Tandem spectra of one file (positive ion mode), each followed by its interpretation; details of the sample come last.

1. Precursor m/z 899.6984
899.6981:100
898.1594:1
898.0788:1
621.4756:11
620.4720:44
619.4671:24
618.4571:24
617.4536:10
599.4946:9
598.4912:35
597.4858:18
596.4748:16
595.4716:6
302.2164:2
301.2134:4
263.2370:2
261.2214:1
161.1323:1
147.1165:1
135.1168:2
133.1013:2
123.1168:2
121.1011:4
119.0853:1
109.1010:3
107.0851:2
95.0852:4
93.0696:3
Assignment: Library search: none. No formula scored well. Fragments with one fitting formula: 121.1011 C9H13+, 109.1010 C8H13+, 95.0852 C7H11+. Retention 26.0 min.

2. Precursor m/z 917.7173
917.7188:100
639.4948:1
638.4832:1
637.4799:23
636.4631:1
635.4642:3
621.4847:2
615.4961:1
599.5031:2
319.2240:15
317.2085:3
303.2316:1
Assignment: Best ion formula, uncertain: C57H98NaO7+. Retention 24.9 min.

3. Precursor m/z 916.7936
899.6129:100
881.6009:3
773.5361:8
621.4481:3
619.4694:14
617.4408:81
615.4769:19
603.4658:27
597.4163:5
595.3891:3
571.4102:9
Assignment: Ion formula C57H106NO7+; adduct and structure open. A better scan would help confirm this. Some main peaks are unassigned, so the spectrum may be mixed. Retention 26.0 min.

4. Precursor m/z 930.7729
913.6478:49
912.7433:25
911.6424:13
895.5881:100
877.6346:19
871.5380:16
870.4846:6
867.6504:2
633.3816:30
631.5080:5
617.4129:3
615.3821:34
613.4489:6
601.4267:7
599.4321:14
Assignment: Best ion formula, uncertain: C57H104NO8+. A better scan would help confirm this. Some main peaks are unassigned, so the spectrum may be mixed. Retention 23.6 min.

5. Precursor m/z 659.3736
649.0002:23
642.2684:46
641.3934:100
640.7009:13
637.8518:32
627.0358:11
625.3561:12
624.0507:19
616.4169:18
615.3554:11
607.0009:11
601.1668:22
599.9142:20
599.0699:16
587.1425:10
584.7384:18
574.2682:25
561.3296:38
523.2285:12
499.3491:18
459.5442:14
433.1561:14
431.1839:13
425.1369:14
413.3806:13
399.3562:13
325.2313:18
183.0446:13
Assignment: Ion formula C32H55N2O12+; adduct and structure open. Another ion of the same compound would help confirm this. Some main peaks are unassigned, so the spectrum may be mixed. Retention 3.9 min.

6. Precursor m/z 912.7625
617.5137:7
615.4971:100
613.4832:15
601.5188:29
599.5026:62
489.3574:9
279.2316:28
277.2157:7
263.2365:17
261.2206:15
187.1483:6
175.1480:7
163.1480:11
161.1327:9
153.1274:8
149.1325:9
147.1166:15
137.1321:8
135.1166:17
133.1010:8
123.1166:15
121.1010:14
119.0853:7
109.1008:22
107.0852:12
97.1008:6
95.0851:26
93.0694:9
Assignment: Fragments: 615.4971 C39H67O5+, 601.5188 C39H69O4+, 599.5026 C39H67O4+, 279.2316 C18H31O2+. Best ion formula, uncertain: C57H102NO7+. Retention 24.8 min.

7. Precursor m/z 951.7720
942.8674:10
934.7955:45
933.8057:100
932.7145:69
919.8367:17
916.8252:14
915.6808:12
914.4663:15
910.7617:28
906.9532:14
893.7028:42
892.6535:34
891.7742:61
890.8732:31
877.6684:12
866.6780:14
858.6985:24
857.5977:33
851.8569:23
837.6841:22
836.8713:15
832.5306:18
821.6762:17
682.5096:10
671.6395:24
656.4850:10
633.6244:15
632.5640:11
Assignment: Best ion formula, uncertain: C59H103N2O7+. Another ion of the same compound would help confirm this. Retention 24.3 min.

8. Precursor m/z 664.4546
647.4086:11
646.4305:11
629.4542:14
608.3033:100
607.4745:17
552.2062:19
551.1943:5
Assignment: Best ion formula, uncertain: C42H64O4P+. What was isolated is the M+1 isotope of that ion. Retention 33.9 min.

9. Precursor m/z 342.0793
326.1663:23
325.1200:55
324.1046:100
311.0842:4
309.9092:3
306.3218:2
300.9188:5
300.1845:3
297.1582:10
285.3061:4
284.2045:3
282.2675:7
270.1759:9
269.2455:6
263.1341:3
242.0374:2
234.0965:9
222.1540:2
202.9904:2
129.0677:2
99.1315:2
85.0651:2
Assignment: Ion formula C18H14ClFN3O+; adduct and structure open. A better scan would help confirm this. Some main peaks are unassigned, so the spectrum may be mixed. Retention 3.2 min.

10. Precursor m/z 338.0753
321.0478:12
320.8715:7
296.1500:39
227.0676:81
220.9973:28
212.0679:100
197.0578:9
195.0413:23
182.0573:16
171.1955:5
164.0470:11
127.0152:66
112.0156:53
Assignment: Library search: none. Formula candidates: C13H18NNaO6P+ (score 0.71, explains 79%); C14H18ClNNaO5+ (score 0.11, explains 79%). Top candidate: [M+Na]+ of C13H18NO6P. Retention 2.5 min.

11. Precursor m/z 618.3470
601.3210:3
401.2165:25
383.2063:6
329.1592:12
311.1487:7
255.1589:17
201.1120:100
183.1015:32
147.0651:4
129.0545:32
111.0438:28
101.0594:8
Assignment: Main product ions: 401.2165 C20H33O8+, 255.1589 C14H23O4+, 201.1120 C10H17O4+, 183.1015 C10H15O3+, 129.0545 C6H9O3+, 111.0438 C6H7O2+. [M+NH4]+ of C30H48O12, probably (AA-BD)3 cyclic, O=C1CCCCC(=O)OCCCCOC(=O)CCCCC(=O)OCCCCOC(=O)CCCCC(=O)OCCCCO1. Likely class: Carboxylic acids and derivatives. Retention 3.9 min.
Ranked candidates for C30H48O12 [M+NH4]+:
- 82% (AA-BD)3 cyclic, O=C1CCCCC(=O)OCCCCOC(=O)CCCCC(=O)OCCCCOC(=O)CCCCC(=O)OCCCCO1
- 18% other

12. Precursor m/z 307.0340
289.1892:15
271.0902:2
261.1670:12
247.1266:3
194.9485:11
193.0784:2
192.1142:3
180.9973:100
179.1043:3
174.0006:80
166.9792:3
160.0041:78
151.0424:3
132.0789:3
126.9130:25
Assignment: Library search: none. Formula candidates: C7H17O9P2+ (score 0.17, explains 44%). Retention 2.3 min.

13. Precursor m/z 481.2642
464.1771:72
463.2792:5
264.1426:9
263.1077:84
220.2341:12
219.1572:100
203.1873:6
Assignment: Ion formula C33H38OP+; adduct and structure open. A better scan would help confirm this. Retention 4.8 min.

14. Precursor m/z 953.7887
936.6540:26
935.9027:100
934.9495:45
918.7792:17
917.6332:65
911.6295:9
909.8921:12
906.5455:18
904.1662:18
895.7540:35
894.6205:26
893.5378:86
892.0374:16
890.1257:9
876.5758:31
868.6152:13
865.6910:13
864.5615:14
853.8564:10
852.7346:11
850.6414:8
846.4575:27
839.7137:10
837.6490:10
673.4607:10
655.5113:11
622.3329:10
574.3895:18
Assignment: Best ion formula, uncertain: C59H105N2O7+. Another ion of the same compound would help confirm this. Retention 24.7 min.

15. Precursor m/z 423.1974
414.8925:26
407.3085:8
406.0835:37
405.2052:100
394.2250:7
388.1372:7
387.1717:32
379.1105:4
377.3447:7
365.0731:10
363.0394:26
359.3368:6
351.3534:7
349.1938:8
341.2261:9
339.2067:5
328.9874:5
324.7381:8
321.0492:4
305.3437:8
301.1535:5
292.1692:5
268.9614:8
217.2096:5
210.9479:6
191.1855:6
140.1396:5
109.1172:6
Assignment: Best ion formula, uncertain: C20H32NaO8+. Retention 3.5 min.

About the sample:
Species: Homo sapiens
MS platform: LTQ Velos ETD
Sample: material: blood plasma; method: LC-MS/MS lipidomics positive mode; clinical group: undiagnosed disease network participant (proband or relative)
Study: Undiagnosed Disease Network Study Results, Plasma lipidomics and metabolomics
